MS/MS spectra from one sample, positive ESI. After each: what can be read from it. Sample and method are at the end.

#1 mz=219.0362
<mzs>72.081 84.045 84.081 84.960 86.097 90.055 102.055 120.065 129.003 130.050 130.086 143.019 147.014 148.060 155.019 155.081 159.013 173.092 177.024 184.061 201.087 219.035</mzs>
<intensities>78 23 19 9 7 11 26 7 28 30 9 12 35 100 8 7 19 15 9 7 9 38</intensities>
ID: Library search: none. No confident formula. By mass alone: 84.045 C4H6NO+. Eluted at 0.3 min.

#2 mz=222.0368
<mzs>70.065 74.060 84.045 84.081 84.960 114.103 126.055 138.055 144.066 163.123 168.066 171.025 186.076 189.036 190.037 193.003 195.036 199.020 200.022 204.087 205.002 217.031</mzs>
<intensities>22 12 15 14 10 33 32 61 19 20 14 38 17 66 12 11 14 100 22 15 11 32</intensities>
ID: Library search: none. No confident formula. By mass alone: 138.055 C7H8NO2+, 84.045 C4H6NO+, 70.065 C4H8N+. Eluted at 0.3 min.

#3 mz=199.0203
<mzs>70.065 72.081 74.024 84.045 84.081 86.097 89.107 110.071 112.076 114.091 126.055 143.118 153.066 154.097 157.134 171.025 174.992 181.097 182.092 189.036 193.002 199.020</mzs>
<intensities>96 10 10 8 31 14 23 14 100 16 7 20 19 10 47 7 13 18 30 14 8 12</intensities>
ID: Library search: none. No confident formula. Eluted at 0.4 min.

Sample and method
Organism: Rattus norvegicus
Mass spectrometer: Q Exactive
Study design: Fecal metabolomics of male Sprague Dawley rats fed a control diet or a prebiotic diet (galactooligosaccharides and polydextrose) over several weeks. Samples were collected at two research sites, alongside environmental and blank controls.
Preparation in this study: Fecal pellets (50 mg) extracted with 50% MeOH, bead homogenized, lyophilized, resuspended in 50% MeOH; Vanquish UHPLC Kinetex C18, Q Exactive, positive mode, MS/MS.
Run details: material: feces
Data set: ONR RatStudy
